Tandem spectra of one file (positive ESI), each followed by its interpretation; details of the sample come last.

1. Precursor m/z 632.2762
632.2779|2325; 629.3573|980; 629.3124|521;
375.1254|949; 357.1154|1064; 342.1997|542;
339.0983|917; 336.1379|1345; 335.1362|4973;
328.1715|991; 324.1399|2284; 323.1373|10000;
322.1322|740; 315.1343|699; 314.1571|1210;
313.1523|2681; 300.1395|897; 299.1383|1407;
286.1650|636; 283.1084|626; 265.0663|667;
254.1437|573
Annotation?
Tentative composition C36H39N3NaO6+. This ion alone may not settle the call. Confidence 0.83. Eluted at 7.8 min.
Peak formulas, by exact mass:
  299.1383 C15H20N2NaO3+
  300.1395 C21H18NO+
  313.1523 C16H22N2NaO3+
  322.1322 C20H17N3Na+
  323.1373 C17H20N2NaO3+
  328.1715 C23H22NO+
  357.1154 C23H17O4+
  375.1254 C23H19O5+
  632.2779 C36H39N3NaO6+ (precursor)

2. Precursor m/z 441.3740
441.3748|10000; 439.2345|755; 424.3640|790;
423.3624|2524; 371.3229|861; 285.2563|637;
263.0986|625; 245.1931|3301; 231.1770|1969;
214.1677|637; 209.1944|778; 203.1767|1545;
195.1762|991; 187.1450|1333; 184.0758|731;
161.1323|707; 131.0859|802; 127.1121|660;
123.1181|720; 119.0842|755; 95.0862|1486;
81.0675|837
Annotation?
Tentative composition C30H49O2+. Eluted at 7.5 min.

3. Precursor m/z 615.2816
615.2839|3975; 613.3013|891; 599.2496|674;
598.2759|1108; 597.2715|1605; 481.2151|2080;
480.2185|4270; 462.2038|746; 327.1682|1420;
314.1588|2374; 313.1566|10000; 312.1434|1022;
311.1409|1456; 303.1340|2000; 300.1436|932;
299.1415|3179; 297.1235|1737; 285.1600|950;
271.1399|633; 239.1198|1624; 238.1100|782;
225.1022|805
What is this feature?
Tentative composition C34H39N4O7+. Confidence 0.57. Eluted at 8.0 min.
Peak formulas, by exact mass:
  225.1022 C14H13N2O+
  238.1100 C12H16NO4+
  239.1198 C15H15N2O+
  271.1399 C11H19N4O4+
  285.1600 C17H21N2O2+
  297.1235 C17H17N2O3+
  299.1415 C17H19N2O3+
  303.1340 C16H19N2O4+
  311.1409 C18H19N2O3+
  312.1434 C13H20N4O5+•
  313.1566 C18H21N2O3+
  327.1682 C14H23N4O5+
  462.2038 C26H28N3O5+
  480.2185 C31H30NO4+
  481.2151 C30H29N2O4+
  597.2715 C34H37N4O6+
  599.2496 C33H35N4O7+
  615.2839 C34H39N4O7+ (precursor)

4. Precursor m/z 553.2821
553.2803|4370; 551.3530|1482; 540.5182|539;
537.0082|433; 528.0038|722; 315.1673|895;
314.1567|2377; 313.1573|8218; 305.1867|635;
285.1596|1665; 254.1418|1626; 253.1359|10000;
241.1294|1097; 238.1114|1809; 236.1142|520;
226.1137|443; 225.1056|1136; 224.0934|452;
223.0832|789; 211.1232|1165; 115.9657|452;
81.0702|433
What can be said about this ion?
Tentative composition C33H37N4O4+. Confidence 0.59. Eluted at 8.2 min.
Peak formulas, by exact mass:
  81.0702 C6H9+
  211.1232 C14H15N2+
  223.0832 C9H11N4O3+
  224.0934 C11H14NO4+
  238.1114 C15H14N2O+•
  241.1294 C10H17N4O3+
  253.1359 C16H17N2O+
  285.1596 C17H21N2O2+
  305.1867 C17H25N2O3+
  313.1573 C18H21N2O3+
  314.1567 C22H20NO+
  553.2803 C33H37N4O4+ (precursor)

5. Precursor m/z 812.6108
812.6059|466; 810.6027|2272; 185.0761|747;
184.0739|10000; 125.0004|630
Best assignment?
Likely the lipid PC 38:4 (C46H84NO8P, [M+H]+). The selected precursor is its M+2 isotope peak. Confidence 0.71. Eluted at 8.9 min.

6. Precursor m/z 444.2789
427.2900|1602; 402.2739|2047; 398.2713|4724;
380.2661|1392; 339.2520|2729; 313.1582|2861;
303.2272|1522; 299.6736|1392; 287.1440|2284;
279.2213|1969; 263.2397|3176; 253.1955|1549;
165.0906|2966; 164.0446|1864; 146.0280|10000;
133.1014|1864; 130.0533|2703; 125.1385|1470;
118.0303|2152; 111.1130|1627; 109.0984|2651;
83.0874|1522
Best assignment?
Small ions: 133.1014 C10H13+. Eluted at 8.4 min.

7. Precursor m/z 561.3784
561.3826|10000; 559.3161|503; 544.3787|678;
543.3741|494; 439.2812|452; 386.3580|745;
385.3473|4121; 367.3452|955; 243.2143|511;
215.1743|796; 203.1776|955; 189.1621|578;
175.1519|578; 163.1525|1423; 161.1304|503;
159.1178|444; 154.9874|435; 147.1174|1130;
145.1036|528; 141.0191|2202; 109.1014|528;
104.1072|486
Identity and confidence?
Tentative composition C33H53O7+. Confidence 0.83. Eluted at 7.3 min.
Chance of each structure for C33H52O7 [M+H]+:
  Vitamin D3 glucosiduronate, C=C1CCC(OC2OC(C(=O)O)C(O)C(O)C2O)CC1=CC=C1CCCC2(C)C1CCC2C(C)CCCC(C)C: 31%
  CC(C)CCCC(C)C1CCC2C3CC=C4CC(OC(=O)CC(O)(CC(=O)O)C(=O)O)CCC4(C)C3CCC12C: 15%
  CC1CCC2(OC1)OC1CC3C4CC=C5CC(C6OC(CO)C(O)C(O)C6O)CCC5(C)C4CCC3(C)C1C2C: 4%
  not listed: 50%
Peak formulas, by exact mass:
  109.1014 C8H13+
  141.0191 C6H5O4+
  147.1174 C11H15+
  159.1178 C12H15+
  385.3473 C27H45O+
  386.3580 C27H46O+•
  543.3741 C33H51O6+
  544.3787 C33H52O6+•
  561.3826 C33H53O7+ (precursor)

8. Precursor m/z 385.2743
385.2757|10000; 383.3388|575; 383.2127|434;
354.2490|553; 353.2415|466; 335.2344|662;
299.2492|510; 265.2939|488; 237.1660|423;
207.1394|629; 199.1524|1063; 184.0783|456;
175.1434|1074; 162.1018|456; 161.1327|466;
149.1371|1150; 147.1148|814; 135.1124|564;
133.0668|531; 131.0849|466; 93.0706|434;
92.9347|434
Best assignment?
Tentative composition C25H37O3+. Eluted at 8.9 min.

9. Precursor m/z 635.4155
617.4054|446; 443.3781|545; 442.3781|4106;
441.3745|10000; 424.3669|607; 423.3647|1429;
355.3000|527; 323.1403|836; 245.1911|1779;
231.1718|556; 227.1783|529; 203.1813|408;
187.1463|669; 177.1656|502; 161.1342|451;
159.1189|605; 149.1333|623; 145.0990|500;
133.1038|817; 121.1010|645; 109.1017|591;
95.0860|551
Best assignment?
C36H59O9+; most likely C36H58O9 as [M+H]+. No structure assigned. Confidence 0.78. Eluted at 7.5 min.
Peak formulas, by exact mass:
  95.0860 C7H11+
  109.1017 C8H13+
  121.1010 C9H13+
  149.1333 C11H17+
  161.1342 C12H17+
  177.1656 C13H21+
  203.1813 C15H23+
  245.1911 C17H25O+
  355.3000 C25H39O+
  423.3647 C30H47O+
  441.3745 C30H49O2+
  617.4054 C36H57O8+

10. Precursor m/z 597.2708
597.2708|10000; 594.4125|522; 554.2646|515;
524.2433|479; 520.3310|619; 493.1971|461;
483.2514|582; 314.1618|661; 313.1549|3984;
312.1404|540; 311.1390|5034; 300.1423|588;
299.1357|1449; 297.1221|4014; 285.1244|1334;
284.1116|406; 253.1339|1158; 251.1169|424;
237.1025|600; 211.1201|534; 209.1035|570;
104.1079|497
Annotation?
Formula candidates: C27H42N4O9P+ (92% of fragment height). Mass differences fit HNCO to 554.2646. Small ions: 104.1079 C5H14NO+. Eluted at 7.1 min.

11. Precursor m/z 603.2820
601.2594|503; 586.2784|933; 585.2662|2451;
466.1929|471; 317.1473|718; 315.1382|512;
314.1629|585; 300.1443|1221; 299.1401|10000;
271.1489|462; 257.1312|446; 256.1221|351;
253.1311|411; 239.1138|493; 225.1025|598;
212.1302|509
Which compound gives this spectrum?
C33H39N4O7+; most likely C33H38N4O7 as [M+H]+. No structure assigned. Likely class: Tetrapyrroles and derivatives. Confidence 0.84. Eluted at 8.8 min.
Chance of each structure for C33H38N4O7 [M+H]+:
  C=CC1=C(C)C(=Cc2[nH]c(Cc3[nH]c(C=C4NC(=O)C(C)C4=CCO)c(C)c3CCC(=O)O)c(CCC(=O)O)c2C)NC1=O: 10%
  not listed: 90%
Peak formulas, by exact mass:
  212.1302 C11H18NO3+
  225.1025 C14H13N2O+
  253.1311 C11H17N4O3+
  257.1312 C15H17N2O2+
  271.1489 C21H19+
  299.1401 C17H19N2O3+
  314.1629 C15H24NO6+
  317.1473 C12H21N4O6+

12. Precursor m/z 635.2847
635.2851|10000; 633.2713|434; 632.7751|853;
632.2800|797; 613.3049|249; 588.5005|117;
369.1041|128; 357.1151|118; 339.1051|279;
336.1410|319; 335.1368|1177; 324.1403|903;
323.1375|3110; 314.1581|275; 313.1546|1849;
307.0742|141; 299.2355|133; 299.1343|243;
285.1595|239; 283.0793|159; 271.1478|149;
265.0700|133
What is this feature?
C35H40N4NaO6+; most likely C35H40N4O6 as [M+Na]+. No structure assigned. Confidence 0.84. Eluted at 7.6 min.
Chance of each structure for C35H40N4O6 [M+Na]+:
  C=CC1=C(C)C(=Cc2[nH]c(Cc3[nH]c(C=C4NC(=O)C(C)=C4C=C)c(C)c3CCC(=O)OC)c(CCC(=O)OC)c2C)NC1=O: 23%
  C=CC1=C(C)C(=O)NC1=Cc1[nH]c(Cc2[nH]c(C=C3NC(=O)C(C)=C3C=C)c(C)c2CCC(=O)OC)c(CCC(=O)OC)c1C: 19%
  C=CC1=C(C)C(=O)NC1=Cc1[nH]c(Cc2[nH]c(C=C3NC(=O)C(C)=C3C=C)c(C)c2CC(C)C(=O)O)c(CC(C)C(=O)O)c1C: 6%
  C=CC1=C(C)C(=Cc2[nH]c(Cc3[nH]c(C=C4NC(=O)C(C=C)=C4C)c(C)c3CCC(=O)OC)c(CCC(=O)OC)c2C)NC1=O: 5%
  not listed: 47%
Peak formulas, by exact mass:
  299.1343 C10H20N4NaO5+
  339.1051 C23H15O3+
  635.2851 C35H40N4NaO6+ (precursor)

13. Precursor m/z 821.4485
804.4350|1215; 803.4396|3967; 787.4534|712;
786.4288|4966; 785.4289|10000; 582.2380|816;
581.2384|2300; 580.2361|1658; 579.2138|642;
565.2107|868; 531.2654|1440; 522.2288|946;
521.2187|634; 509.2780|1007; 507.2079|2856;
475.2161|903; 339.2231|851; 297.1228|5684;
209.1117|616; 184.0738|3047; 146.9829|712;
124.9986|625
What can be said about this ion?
Mass differences fit H2O to 803.4396, 2 H2O to 785.4289. Eluted at 9.1 min.

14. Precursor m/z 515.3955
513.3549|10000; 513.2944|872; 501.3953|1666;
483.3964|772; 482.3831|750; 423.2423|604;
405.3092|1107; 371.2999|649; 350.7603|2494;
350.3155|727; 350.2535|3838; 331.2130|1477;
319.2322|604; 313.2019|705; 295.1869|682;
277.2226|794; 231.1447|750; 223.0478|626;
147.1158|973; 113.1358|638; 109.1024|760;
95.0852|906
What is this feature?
Tentative composition C29H55O7+. Much of the strong signal is not assigned to this ion. Eluted at 9.4 min.

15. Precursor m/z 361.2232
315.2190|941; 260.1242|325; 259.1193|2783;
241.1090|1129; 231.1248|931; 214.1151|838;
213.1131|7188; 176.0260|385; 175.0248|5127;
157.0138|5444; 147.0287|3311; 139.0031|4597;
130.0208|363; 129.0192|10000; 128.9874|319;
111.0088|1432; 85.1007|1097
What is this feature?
C18H33O7+; most likely C18H32O7 as [M+H]+. No structure assigned. Confidence 0.76. Eluted at 7.5 min.
Chance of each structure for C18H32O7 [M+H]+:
  CCCCCCOC(=O)CC(O)(CC(=O)OCCCCCC)C(=O)O: 44%
  5-hexoxy-3-hexoxycarbonyl-3-hydroxy-5-oxopentanoic acid, CCCCCCOC(=O)CC(O)(CC(=O)O)C(=O)OCCCCCC: 5%
  not listed: 51%
Peak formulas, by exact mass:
  85.1007 C6H13+
  111.0088 C5H3O3+
  129.0192 C5H5O4+
  147.0287 C5H7O5+
  157.0138 C6H5O5+
  175.0248 C6H7O6+
  213.1131 C11H17O4+
  231.1248 C11H19O5+
  259.1193 C12H19O6+
  315.2190 C17H31O5+

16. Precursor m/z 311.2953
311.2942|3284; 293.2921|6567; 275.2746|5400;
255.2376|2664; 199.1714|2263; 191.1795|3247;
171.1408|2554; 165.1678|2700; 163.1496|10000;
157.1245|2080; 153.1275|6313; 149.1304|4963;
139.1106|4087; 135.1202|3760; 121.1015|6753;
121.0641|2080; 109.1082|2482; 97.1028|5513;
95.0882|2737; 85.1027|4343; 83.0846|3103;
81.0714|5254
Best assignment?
The ion is C20H39O2+. Much of the strong signal is not assigned to this ion. Eluted at 11.2 min.

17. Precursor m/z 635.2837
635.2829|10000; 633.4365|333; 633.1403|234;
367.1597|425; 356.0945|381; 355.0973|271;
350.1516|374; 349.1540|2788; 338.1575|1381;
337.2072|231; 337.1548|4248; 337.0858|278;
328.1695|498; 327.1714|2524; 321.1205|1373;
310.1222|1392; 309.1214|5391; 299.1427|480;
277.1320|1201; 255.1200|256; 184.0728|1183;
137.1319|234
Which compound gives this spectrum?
Tentative composition C35H40N4NaO6+. This ion alone may not settle the call. Confidence 0.69. Eluted at 8.5 min.
Peak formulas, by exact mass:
  184.0728 C7H10N3O3+
  356.0945 C22H14NO4+
  367.1597 C14H24N4NaO6+
  635.2829 C35H40N4NaO6+ (precursor)

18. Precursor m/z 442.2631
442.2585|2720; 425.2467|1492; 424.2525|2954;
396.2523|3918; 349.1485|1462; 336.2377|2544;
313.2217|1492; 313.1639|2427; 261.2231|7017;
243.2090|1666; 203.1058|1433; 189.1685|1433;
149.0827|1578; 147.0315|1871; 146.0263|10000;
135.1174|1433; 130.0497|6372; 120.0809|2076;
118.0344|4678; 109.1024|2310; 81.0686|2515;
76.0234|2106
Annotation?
Tentative composition C23H40NO5S+. Eluted at 7.8 min.

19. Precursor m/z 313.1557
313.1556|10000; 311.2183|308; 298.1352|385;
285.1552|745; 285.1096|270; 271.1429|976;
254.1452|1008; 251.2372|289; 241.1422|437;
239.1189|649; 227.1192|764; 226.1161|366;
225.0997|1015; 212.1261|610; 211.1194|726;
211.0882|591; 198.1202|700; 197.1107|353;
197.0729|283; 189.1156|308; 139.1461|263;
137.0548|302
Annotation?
C18H21N2O3+; most likely C18H20N2O3 as [M+H]+. No structure assigned. Eluted at 7.7 min.

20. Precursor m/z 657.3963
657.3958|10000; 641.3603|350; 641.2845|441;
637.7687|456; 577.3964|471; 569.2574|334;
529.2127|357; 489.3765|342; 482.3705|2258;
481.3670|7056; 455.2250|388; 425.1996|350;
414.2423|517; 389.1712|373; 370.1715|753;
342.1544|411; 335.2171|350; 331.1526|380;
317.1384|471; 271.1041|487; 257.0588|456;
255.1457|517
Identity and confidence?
C36H58NaO9+; most likely C36H58O9 as [M+Na]+. No structure assigned. This ion alone may not settle the call. Confidence 0.72. Eluted at 7.4 min.
Peak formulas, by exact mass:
  255.1457 C10H23O7+
  271.1041 C9H19O9+
  331.1526 C17H24NaO5+
  455.2250 C21H36NaO9+
  481.3670 C30H50NaO3+
  489.3765 C34H49O2+
  657.3958 C36H58NaO9+ (precursor)

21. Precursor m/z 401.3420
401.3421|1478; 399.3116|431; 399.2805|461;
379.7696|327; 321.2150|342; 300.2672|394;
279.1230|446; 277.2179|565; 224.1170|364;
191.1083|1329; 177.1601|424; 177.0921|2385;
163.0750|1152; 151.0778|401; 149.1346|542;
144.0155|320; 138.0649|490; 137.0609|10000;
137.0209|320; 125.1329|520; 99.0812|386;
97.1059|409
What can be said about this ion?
C27H45O2+; most likely C27H44O2 as [M+H]+. No structure assigned. Confidence 0.82. Eluted at 8.1 min.
Chance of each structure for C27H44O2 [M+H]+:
  2,8-dimethyl-2-(4,8,12-trimethyltridecyl)chromen-6-ol, Cc1cc(O)cc2c1OC(C)(CCCC(C)CCCC(C)CCCC(C)C)C=C2: 15%
  CC(=CCCC1(C)CCc2cc(O)cc(C)c2O1)CCCC(C)CCCC(C)C: 13%
  CC(=CCCC(C)CCCC1(C)CCc2cc(O)cc(C)c2O1)CCCC(C)C: 12%
  CC(C)=CCCC(C)CCCC(C)CCCC1(C)CCc2cc(O)cc(C)c2O1: 6%
  not listed: 54%
Peak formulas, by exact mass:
  125.1329 C9H17+
  137.0609 C8H9O2+
  177.0921 C11H13O2+
  191.1083 C12H15O2+
  277.2179 C18H29O2+
  401.3421 C27H45O2+ (precursor)

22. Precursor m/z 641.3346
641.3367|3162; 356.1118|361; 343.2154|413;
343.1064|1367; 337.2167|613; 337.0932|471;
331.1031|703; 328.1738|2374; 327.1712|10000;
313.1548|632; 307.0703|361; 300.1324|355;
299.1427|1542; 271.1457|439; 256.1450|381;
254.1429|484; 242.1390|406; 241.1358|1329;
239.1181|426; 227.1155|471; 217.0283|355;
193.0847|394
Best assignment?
C37H45N4O6+; most likely C37H44N4O6 as [M+H]+. No structure assigned. Confidence 0.71. Eluted at 8.3 min.
Chance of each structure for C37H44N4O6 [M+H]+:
  C=CC1=C(C)C(=O)NC1=Cc1[nH]c(Cc2[nH]c(C=C3NC(=O)C(C)=C3C=C)c(C)c2CC(C)(C)C(=O)O)c(CC(C)(C)C(=O)O)c1C: 33%
  C=C=c1c(C)c(O)[nH]c1=Cc1[nH]c(Cc2[nH]c(C=c3[nH]c(O)c(C)c3=C=C)c(C)c2CC(C)(C)C(=O)O)c(CC(C)(C)C(=O)O)c1C: 10%
  not listed: 57%
Peak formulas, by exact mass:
  227.1155 C9H15N4O3+
  239.1181 C15H15N2O+
  241.1358 C15H17N2O+
  271.1457 C16H19N2O2+
  313.1548 C18H21N2O3+
  327.1712 C19H23N2O3+
  337.0932 C17H13N4O4+
  337.2167 C23H29O2+
  343.1064 C16H15N4O5+
  641.3367 C37H45N4O6+ (precursor)

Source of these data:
Organism: Homo sapiens
Instrument: maXis 4G
Preparation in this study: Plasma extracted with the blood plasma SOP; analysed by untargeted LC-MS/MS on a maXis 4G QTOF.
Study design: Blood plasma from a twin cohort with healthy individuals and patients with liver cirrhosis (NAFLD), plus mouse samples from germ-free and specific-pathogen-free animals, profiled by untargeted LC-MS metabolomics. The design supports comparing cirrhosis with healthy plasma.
Clinical group: liver cirrhosis
Material: blood plasma
Project: Nobel twin study blood plasma
MassIVE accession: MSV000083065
